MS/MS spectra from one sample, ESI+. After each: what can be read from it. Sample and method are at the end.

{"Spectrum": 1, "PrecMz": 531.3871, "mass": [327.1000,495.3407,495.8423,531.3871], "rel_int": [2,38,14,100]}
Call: The ion is C27H56NaO8+. Another ion of the same compound would help confirm this. Observed at 21.2 min.

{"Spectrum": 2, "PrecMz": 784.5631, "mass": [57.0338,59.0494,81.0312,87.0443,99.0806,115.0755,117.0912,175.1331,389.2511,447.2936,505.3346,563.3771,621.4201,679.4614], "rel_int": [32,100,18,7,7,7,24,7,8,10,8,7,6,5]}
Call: Fragments with one fitting formula: 117.0912 C6H13O2+, 115.0755 C6H11O2+, 99.0806 C6H11O+, 87.0443 C4H7O2+, 59.0494 C3H7O+, 57.0338 C3H5O+. Observed at 21.5 min.

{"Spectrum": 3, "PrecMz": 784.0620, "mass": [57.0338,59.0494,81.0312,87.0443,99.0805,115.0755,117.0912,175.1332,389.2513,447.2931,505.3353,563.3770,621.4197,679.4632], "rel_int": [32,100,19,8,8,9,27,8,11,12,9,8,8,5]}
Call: Fragments with one fitting formula: 117.0912 C6H13O2+, 115.0755 C6H11O2+, 99.0805 C6H11O+, 87.0443 C4H7O2+, 59.0494 C3H7O+, 57.0338 C3H5O+. Observed at 21.5 min.

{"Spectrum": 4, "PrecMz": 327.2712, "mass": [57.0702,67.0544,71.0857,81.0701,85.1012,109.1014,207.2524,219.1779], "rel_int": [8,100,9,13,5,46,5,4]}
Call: Fragments with one fitting formula: 109.1014 C8H13+, 85.1012 C6H13+, 81.0701 C6H9+, 71.0857 C5H11+, 67.0544 C5H7+, 57.0702 C4H9+. Tentative formulas, best first: C20H39OS+ 0.48. Observed at 21.6 min.

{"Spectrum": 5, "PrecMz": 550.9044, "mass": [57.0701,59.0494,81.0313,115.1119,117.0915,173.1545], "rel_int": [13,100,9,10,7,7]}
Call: Fragments with one fitting formula: 117.0915 C6H13O2+, 115.1119 C7H15O+, 59.0494 C3H7O+, 57.0701 C4H9+. Observed at 21.6 min.

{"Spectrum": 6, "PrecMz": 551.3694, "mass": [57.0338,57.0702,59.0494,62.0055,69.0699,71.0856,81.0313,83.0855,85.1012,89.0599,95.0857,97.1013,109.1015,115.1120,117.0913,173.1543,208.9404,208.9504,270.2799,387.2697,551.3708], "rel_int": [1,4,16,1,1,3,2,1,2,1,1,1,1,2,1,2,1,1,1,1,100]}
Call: Tentative formulas, best first: C30H51N2O7+ 0.67. If C30H51N2O7+: peaks explained: 387.2697 C28H35O+, 270.2799 C17H36NO+, 173.1543 C10H21O2+, 117.0913 C6H13O2+, 115.1120 C7H15O+, 109.1015 C8H13+, 97.1013 C7H13+, 95.0857 C7H11+, 85.1012 C6H13+, 83.0855 C6H11+, 71.0856 C5H11+, 69.0699 C5H9+, 59.0494 C3H7O+, 57.0702 C4H9+, 57.0338 C3H5O+. Observed at 21.7 min.

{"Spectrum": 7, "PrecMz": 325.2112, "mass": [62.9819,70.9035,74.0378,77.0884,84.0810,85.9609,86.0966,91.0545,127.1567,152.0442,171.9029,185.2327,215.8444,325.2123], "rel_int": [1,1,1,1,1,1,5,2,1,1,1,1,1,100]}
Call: Fragments with one fitting formula: 91.0545 C7H7+, 86.0966 C5H12N+, 84.0810 C5H10N+. Possible markers: 91.0545 (benzyl or tropylium), 86.0966 (leucine or isoleucine immonium), 84.0810 (lysine or pipecolate immonium). Observed at 21.7 min.

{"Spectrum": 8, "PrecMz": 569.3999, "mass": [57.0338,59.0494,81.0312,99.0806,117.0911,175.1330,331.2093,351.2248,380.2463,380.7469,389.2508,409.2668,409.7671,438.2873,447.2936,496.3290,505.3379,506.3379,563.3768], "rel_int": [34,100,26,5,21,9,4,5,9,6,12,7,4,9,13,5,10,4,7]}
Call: Fragments with one fitting formula: 117.0911 C6H13O2+, 59.0494 C3H7O+, 57.0338 C3H5O+. Observed at 21.9 min.

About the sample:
Acquired on: Q Exactive HF
Preparation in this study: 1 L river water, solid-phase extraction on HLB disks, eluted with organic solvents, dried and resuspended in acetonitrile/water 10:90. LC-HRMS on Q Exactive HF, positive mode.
Setting: river, Luxembourg monitoring
Method: LC-HRMS Q Exactive HF, positive mode
Material: river surface water
Extract: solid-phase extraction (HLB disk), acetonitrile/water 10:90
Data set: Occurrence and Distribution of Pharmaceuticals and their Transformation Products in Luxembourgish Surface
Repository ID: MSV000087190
